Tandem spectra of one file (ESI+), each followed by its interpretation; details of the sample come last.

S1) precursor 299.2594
{"peaks": [[71.0846, 0.346], [79.0545, 0.264, "C6H7+"], [81.0692, 0.787, "C6H9+"], [83.0848, 0.228, "C6H11+"], [95.0854, 0.679, "C7H11+"], [107.0847, 0.349, "C8H11+"], [109.1014, 0.665, "C8H13+"], [123.1170, 0.683, "C9H15+"], [133.1014, 0.236, "C10H13+"], [141.1278, 1.000, "C9H17O+"]]}
Call: [M+H]+ of C18H34O3; best candidate, uncertain: 10-Oxooctadecanoic acid, CCCCCCCCC(=O)CCCCCCCCC(=O)O. Likely class: Fatty Acyls. Retention time: 6.1 min.
Structure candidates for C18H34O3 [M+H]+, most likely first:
  10-Oxooctadecanoic acid, CCCCCCCCC(=O)CCCCCCCCC(=O)O: 0.65
  something else: 0.35

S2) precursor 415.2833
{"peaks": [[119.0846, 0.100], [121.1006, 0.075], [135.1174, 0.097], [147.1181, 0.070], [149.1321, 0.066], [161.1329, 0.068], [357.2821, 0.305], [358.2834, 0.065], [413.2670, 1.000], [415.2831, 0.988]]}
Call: The ion is C24H40NaO4+. Retention time: 5.1 min.

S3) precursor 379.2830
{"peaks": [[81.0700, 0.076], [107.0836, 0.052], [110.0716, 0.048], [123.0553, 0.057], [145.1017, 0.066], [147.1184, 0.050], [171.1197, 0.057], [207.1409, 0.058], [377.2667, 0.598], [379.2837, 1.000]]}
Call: Likely formula C21H40O4 ([M+Na]+, ion C21H40NaO4+). Retention time: 5.0 min.

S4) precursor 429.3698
{"peaks": [[84.0806, 1.000, "C5H10N+"], [129.1030, 0.131, "C6H13N2O+"], [130.0865, 0.620, "C6H12NO2+"], [135.1163, 0.072, "C10H15+"], [147.1136, 0.411, "C6H15N2O2+"], [148.1180, 0.091], [255.2126, 0.057], [348.3299, 0.192], [411.3588, 0.780, "C24H47N2O3+ (loss of H2O)"], [412.3627, 0.263]]}
Call: Tentatively 6-amino-2-(12-hydroxyoctadecanoylamino)hexanoic acid, CCCCCCC(O)CCCCCCCCCCC(=O)NC(CCCCN)C(=O)O or a related isomer (C24H48N2O4, [M+H]+). Likely class: Carboxylic acids and derivatives. Retention time: 4.8 min.
Structure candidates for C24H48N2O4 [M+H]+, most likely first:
  6-amino-2-(12-hydroxyoctadecanoylamino)hexanoic acid, CCCCCCC(O)CCCCCCCCCCC(=O)NC(CCCCN)C(=O)O: 0.26
  CCCCCCC(O)CCCCCCCCCCC(=O)NCCCCC(N)C(=O)O (in silico): 0.03
  something else: 0.71

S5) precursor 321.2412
{"peaks": [[81.0695, 0.104, "C6H9+"], [91.0540, 0.129, "C7H7+"], [93.0697, 0.143, "C7H9+"], [95.0488, 0.485, "C6H7O+"], [95.0854, 0.111, "C7H11+"], [105.0699, 0.107, "C8H9+"], [113.0596, 1.000, "C6H9O2+"], [121.1013, 0.098, "C9H13+"], [131.0857, 0.104, "C10H11+"], [321.2408, 0.318, "C18H34NaO3+ precursor"]]}
Call: [M+Na]+ of C18H34O3; best candidate, uncertain: 10-Oxooctadecanoic acid, CCCCCCCCC(=O)CCCCCCCCC(=O)O. This ion alone may not settle the call. Retention time: 6.1 min.

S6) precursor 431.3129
{"peaks": [[106.0499, 0.583, "C3H8NO3+"], [116.0352, 0.147, "C4H6NO3+"], [145.0612, 1.000, "C5H9N2O3+"], [163.0708, 0.218, "C5H11N2O4+"], [233.2271, 0.179, "C17H29+"], [251.2377, 0.173, "C17H31O+"], [280.2639, 0.355, "C18H34NO+"], [298.2754, 0.105, "C18H36NO2+"], [326.2707, 0.114, "C19H36NO3+"], [331.2245, 0.128, "C16H31N2O5+"]]}
Call: Tentatively N-3-hydroxy-13-methyl-hexadecanoyl glycyl-serine, CC(C)CCCCCCCCCCCC(O)CC(=O)NCC(=O)NC(CO)C(=O)O or a related isomer (C22H42N2O6, [M+H]+). Retention time: 5.5 min.
Structure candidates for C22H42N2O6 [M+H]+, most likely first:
  N-3-hydroxy-13-methyl-hexadecanoyl glycyl-serine, CC(C)CCCCCCCCCCCC(O)CC(=O)NCC(=O)NC(CO)C(=O)O: 0.63
  CCCCCCCCCCCCCCC(O)CC(=O)NCC(=O)NC(CO)C(=O)O (in silico): 0.04
  something else: 0.33

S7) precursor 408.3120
{"peaks": [[145.1018, 0.354, "C11H13+"], [147.1168, 0.167, "C11H15+"], [215.1812, 0.169], [309.2590, 1.000, "C23H33+ (loss of CH9NO4)"], [310.2622, 0.219], [325.2535, 0.201, "C23H33O+ (loss of CH9NO3)"], [337.2554, 0.243], [355.2651, 0.741, "C24H35O2+ (loss of 2 H2O + NH3)"], [356.2691, 0.188], [371.2592, 0.158]]}
Call: [M+NH4]+ of C24H38O4; best candidate, uncertain: 12-Ketolithocholic acid, CC(CCC(=O)O)C1CCC2C3CCC4CC(O)CCC4(C)C3CC(=O)C12C. Likely class: Steroids and steroid derivatives. Retention time: 4.9 min.
Structure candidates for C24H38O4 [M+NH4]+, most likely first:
  12-Ketolithocholic acid, CC(CCC(=O)O)C1CCC2C3CCC4CC(O)CCC4(C)C3CC(=O)C12C: 0.56
  7beta-Hydroxy-12-oxo-5beta-cholan-24-oic Acid, CC(CCC(=O)O)C1CCC2C3C(O)CC4CCCCC4(C)C3CC(=O)C12C: 0.07
  3a,7k-chenodeoxy-cholic-acid, CC(CCC(=O)O)C1CCC2C3C(=O)CC4CC(O)CCC4(C)C3CCC12C: 0.06
  something else: 0.31

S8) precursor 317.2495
{"peaks": [[81.0328, 0.371, "C5H5O+"], [81.0696, 0.245, "C6H9+"], [93.0690, 0.292], [95.0850, 0.419, "C7H11+"], [109.1012, 0.242, "C8H13+"], [119.0851, 0.281, "C9H11+"], [131.0856, 0.245, "C10H11+"], [135.0442, 1.000, "C8H7O2+"], [153.1300, 0.241], [317.2507, 0.238, "C21H33O2+ precursor"]]}
Call: The ion is C21H33O2+. A better scan would help confirm this. Retention time: 5.3 min.

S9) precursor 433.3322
{"peaks": [[147.1174, 0.136, "C11H15+"], [159.1174, 0.068, "C12H15+"], [161.1332, 0.158, "C12H17+"], [173.1335, 0.080, "C13H17+"], [255.2120, 1.000, "C19H27+"], [256.2151, 0.226], [273.2227, 0.782, "C19H29O+"], [274.2267, 0.173], [415.3218, 0.183, "C27H43O3+ (loss of H2O)"], [433.3321, 0.064, "C27H45O4+ precursor"]]}
Call: Tentatively Barbourgenin, CC1C2C(CC3C4CCC5CC(O)CCC5(C)C4CCC32C)OC12CCC(CO)CO2 or a related isomer (C27H44O4, [M+H]+). Retention time: 5.9 min.

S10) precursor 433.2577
{"peaks": [[135.1180, 0.095, "C10H15+"], [147.1169, 0.099, "C11H15+"], [165.0913, 0.076, "C10H13O2+"], [253.1973, 0.075], [273.2246, 0.099], [329.2058, 0.081], [357.2794, 0.076], [373.2352, 0.163, "C21H34NaO4+ (loss of C2H4O2)"], [431.2449, 0.145], [433.2580, 1.000, "C23H38NaO6+ precursor"]]}
Call: Likely formula C23H38O6 ([M+Na]+, ion C23H38NaO6+). Retention time: 5.4 min.

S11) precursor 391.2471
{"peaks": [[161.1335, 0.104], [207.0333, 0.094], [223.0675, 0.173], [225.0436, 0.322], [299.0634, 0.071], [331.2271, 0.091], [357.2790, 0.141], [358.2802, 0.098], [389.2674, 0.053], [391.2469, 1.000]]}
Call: Likely formula C21H36O5 ([M+Na]+, ion C21H36NaO5+). Retention time: 5.9 min.

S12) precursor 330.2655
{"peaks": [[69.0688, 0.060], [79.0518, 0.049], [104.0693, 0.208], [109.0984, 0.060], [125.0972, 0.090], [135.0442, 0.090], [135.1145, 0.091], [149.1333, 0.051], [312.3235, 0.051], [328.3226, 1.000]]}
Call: The ion is C18H36NO4+. A better scan would help confirm this. Much of the strong signal is not assigned to this ion. Retention time: 5.7 min.

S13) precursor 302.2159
{"peaks": [[81.0695, 0.454, "C6H9+"], [95.0852, 1.000, "C7H11+"], [109.1010, 0.822, "C8H13+"], [119.0858, 0.381, "C9H11+"], [123.1173, 0.309, "C9H15+"], [133.1017, 0.338, "C10H13+"], [147.1179, 0.353, "C11H15+"], [165.1642, 0.707, "C12H21+"], [180.1040, 0.646], [189.1647, 0.469, "C14H21+"]]}
Call: Best ion formula, uncertain: C16H32NO2S+. A better scan would help confirm this. Retention time: 4.6 min.

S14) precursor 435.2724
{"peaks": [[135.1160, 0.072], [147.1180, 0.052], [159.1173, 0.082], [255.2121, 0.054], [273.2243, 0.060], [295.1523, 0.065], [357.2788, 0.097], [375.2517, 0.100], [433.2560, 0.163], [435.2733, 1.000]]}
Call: Best ion formula, uncertain: C23H40NaO6+. A better scan would help confirm this. Retention time: 5.2 min.

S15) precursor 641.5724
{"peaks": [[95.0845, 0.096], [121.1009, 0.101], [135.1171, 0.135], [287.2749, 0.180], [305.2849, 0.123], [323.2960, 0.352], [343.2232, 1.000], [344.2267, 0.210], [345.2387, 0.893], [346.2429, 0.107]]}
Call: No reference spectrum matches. Formula: undetermined. By mass alone: 135.1171 C10H15+, 121.1009 C9H13+. Retention time: 6.2 min.

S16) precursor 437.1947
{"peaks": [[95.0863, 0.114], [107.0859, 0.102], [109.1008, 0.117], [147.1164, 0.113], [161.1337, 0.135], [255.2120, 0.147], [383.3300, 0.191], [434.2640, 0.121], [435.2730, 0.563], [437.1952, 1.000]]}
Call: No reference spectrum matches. Formula: undetermined. By mass alone: 161.1337 C12H17+, 147.1164 C11H15+, 109.1008 C8H13+, 107.0859 C8H11+, 95.0863 C7H11+. Retention time: 5.0 min.

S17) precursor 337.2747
{"peaks": [[81.0694, 0.329, "C6H9+"], [93.0697, 0.284, "C7H9+"], [95.0493, 0.490, "C6H7O+"], [95.0849, 0.400, "C7H11+"], [107.0842, 0.281], [113.0593, 1.000, "C6H9O2+"], [121.1010, 0.294, "C9H13+"], [135.1173, 0.482, "C10H15+"], [145.1020, 0.250, "C11H13+"], [268.3011, 0.803]]}
Call: Best ion formula, uncertain: C21H37O3+. Retention time: 6.1 min.

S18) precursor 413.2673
{"peaks": [[119.0857, 0.077, "C9H11+"], [145.1010, 0.092, "C11H13+"], [147.1177, 0.087, "C11H15+"], [159.1184, 0.074], [213.1657, 0.080], [357.2782, 0.142], [397.3111, 0.427], [398.3156, 0.069], [411.2549, 0.112], [413.2671, 1.000, "C24H38NaO4+ precursor"]]}
Call: Likely formula C24H38O4 ([M+Na]+, ion C24H38NaO4+). Retention time: 5.2 min.
Structure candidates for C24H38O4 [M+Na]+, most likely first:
  Apocholic acid, CC(CCC(=O)O)C1CCC2=C3CCC4CC(O)CCC4(C)C3CC(O)C21C: 0.29
  7alpha,12alpha-Dihydroxy-5beta-chol-2-en-24-oic Acid, CC(CCC(=O)O)C1CCC2C3C(O)CC4CC=CCC4(C)C3CC(O)C12C: 0.05
  something else: 0.66

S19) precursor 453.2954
{"peaks": [[121.1018, 0.048, "C9H13+"], [128.0325, 0.048, "C3H7NNaO3+"], [155.0112, 0.097], [165.0913, 0.056, "C10H13O2+"], [203.1779, 0.046], [317.2080, 0.061], [366.2622, 0.314], [367.2671, 0.067], [435.2827, 0.104, "C22H40N2NaO5+ (loss of H2O)"], [453.2949, 1.000, "C22H42N2NaO6+ precursor"]]}
Call: Tentatively N-3-hydroxy-13-methyl-hexadecanoyl glycyl-serine, CC(C)CCCCCCCCCCCC(O)CC(=O)NCC(=O)NC(CO)C(=O)O or a related isomer (C22H42N2O6, [M+Na]+). This ion alone may not settle the call. Retention time: 5.5 min.

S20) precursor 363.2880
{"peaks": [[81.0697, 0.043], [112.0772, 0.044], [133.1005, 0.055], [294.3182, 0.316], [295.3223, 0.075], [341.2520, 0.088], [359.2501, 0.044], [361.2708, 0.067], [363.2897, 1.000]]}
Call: The ion is C21H40NaO3+. This ion alone may not settle the call. Retention time: 6.2 min.

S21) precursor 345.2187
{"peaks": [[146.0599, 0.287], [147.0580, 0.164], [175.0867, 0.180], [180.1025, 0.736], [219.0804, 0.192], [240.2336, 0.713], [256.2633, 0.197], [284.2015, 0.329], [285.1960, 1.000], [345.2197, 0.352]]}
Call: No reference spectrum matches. Formula: undetermined. Neutral losses: C2H4O2 to 285.1960. Retention time: 4.6 min.

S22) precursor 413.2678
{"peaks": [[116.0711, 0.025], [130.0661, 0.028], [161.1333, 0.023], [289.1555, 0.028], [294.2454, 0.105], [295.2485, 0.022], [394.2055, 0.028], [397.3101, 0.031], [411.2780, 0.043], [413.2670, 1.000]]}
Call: Best ion formula, uncertain: C24H38NaO4+. Retention time: 4.7 min.

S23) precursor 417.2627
{"peaks": [[95.0860, 0.025, "C7H11+"], [161.1343, 0.038], [315.2314, 0.083], [339.2306, 0.040], [357.2411, 0.197, "C21H34NaO3+ (loss of C2H4O2)"], [358.2461, 0.055], [359.2571, 0.026], [415.2479, 0.078], [415.3023, 0.031], [417.2623, 1.000, "C23H38NaO5+ precursor"]]}
Call: Likely formula C23H38O5 ([M+Na]+, ion C23H38NaO5+). A better scan would help confirm this. Retention time: 5.7 min.

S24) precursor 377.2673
{"peaks": [[107.0856, 0.325, "C8H11+"], [121.1010, 0.292, "C9H13+"], [133.1015, 0.328, "C10H13+"], [135.1170, 0.462, "C10H15+"], [147.1174, 0.403, "C11H15+"], [149.1325, 0.385, "C11H17+"], [161.1332, 0.405, "C12H17+"], [215.1805, 0.308, "C16H23+"], [357.2800, 0.785], [377.2676, 1.000, "C23H37O4+ precursor"]]}
Call: Best ion formula, uncertain: C23H37O4+. Retention time: 5.1 min.

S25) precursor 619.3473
{"peaks": [[148.0737, 0.156, "C7H11NNaO+"], [202.0848, 0.651, "C10H13NNaO2+"], [203.0888, 0.068], [313.1531, 0.177], [315.1690, 1.000], [316.1720, 0.206], [325.1532, 0.086], [327.1686, 0.326], [617.3301, 0.087], [619.3469, 0.221, "C33H48N4NaO6+ precursor"]]}
Call: Likely Stercobilinogen, CCC1C(=O)NC(Cc2[nH]c(Cc3[nH]c(CC4NC(=O)C(C)C4CC)c(C)c3CCC(=O)O)c(CCC(=O)O)c2C)C1C (C33H48N4O6, [M+Na]+). Retention time: 4.6 min.
Structure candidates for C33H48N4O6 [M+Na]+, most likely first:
  Stercobilinogen, CCC1C(=O)NC(Cc2[nH]c(Cc3[nH]c(CC4NC(=O)C(C)C4CC)c(C)c3CCC(=O)O)c(CCC(=O)O)c2C)C1C: 0.70
  something else: 0.30

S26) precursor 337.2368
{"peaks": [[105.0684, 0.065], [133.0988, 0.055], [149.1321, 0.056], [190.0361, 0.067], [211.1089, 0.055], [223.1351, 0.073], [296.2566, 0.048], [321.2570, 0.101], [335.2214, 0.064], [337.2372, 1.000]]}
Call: Best ion formula, uncertain: C20H33O4+. A better scan would help confirm this. Retention time: 5.2 min.

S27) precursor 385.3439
{"peaks": [[81.0702, 0.066, "C6H9+"], [84.0803, 1.000, "C5H10N+"], [93.0691, 0.081, "C7H9+"], [95.0852, 0.067, "C7H11+"], [130.0861, 0.658, "C6H12NO2+"], [145.1028, 0.082], [147.1143, 0.219], [240.2700, 0.066, "C16H34N+"], [241.1966, 0.079], [385.3473, 0.155, "C22H45N2O3+ precursor"]]}
Call: Likely formula C22H44N2O3 ([M+H]+, ion C22H45N2O3+). Retention time: 5.3 min.
Structure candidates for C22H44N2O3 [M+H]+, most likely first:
  2-amino-6-(hexadecanoylamino)hexanoic acid, CCCCCCCCCCCCCCCC(=O)NCCCCC(N)C(=O)O: 0.18
  Lys-C16:0, CCCCCCCCCCCCCCCC(=O)NC(CCCCN)C(=O)O: 0.12
  something else: 0.70

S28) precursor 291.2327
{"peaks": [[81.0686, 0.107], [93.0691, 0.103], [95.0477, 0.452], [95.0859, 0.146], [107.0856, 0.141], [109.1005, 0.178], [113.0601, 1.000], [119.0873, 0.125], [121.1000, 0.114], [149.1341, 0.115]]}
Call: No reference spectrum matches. Formula: undetermined. By mass alone: 113.0601 C6H9O2+, 109.1005 C8H13+, 107.0856 C8H11+, 95.0859 C7H11+. Retention time: 5.7 min.

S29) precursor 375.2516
{"peaks": [[107.0847, 0.143, "C8H11+"], [119.0856, 0.135, "C9H11+"], [133.1021, 0.130, "C10H13+"], [135.1180, 0.195, "C10H15+"], [147.1171, 0.168, "C11H15+"], [161.1333, 0.170, "C12H17+"], [215.1808, 0.143, "C16H23+"], [315.2309, 0.137, "C21H31O2+ (loss of C2H4O2)"], [357.2792, 0.444], [375.2520, 1.000, "C23H35O4+ precursor"]]}
Call: Best ion formula, uncertain: C23H35O4+. Retention time: 5.2 min.

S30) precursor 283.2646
{"peaks": [[81.0693, 0.412, "C6H9+"], [83.0851, 0.674, "C6H11+"], [93.0695, 0.703, "C7H9+"], [95.0853, 0.726, "C7H11+"], [107.0852, 0.628, "C8H11+"], [109.1012, 0.409, "C8H13+"], [121.1013, 0.581, "C9H13+"], [135.1175, 1.000, "C10H15+"], [149.1338, 0.697], [163.1490, 0.506]]}
Call: Likely formula C18H34O2 ([M+H]+, ion C18H35O2+). Retention time: 5.9 min.

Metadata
Source: Homo sapiens
Mass spectrometer: maXis
Study design: NIST research grade test materials of homogenized human fecal material from vegan and omnivore donors, in lyophilized and aqueous forms, were analysed by LC-MS in positive mode. Each sample was run in triplicate injections alongside blanks and pooled QC mixes.
Preparation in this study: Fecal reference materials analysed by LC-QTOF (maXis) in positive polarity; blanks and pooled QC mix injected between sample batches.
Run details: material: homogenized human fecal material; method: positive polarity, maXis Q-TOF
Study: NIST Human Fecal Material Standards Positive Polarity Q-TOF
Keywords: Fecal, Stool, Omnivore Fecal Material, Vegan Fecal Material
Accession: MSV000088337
